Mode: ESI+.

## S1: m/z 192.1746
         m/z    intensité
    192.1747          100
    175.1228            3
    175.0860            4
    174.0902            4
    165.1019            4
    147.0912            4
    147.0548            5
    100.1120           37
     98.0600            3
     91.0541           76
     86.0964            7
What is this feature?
Tentatively Benzyl-triethylammonium, CC[N+](CC)(CC)Cc1ccccc1 or a related isomer (C13H22N, [M]+). Class: Benzene and substituted derivatives. Eluted at 86 s.
Fragment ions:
86.0964: C5H12N+
91.0541: C7H7+
100.1120: C6H14N+
192.1747: precursor
Candidates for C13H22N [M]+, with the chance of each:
Benzyl-triethylammonium, CC[N+](CC)(CC)Cc1ccccc1 (45%)
not listed (55%)

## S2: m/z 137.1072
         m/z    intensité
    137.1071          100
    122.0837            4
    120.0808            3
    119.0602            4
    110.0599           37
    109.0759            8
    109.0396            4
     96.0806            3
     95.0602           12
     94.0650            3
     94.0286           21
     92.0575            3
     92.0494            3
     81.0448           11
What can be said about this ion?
Likely formula C8H12N2 ([M+H]+, ion C8H13N2+). Eluted at 88 s.

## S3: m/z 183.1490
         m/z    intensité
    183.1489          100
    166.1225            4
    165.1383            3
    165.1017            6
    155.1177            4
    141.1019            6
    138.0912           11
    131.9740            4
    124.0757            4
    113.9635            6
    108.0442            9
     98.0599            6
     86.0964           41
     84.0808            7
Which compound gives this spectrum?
Likely formula C10H18N2O ([M+H]+, ion C10H19N2O+). Eluted at 91 s.
Fragment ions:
84.0808: C5H10N+
86.0964: C5H12N+
98.0599: C5H8NO+
124.0757: C7H10NO+
138.0912: C8H12NO+
141.1019: C7H13N2O+
155.1177: C8H15N2O+
165.1383: C10H17N2+
166.1225: C10H16NO+
183.1489: precursor

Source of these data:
Sample origin: Homo sapiens
Acquired on: Q Exactive
Sample: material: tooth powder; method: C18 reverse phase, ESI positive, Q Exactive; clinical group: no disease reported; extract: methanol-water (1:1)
Data set: phase2 1000 teeth
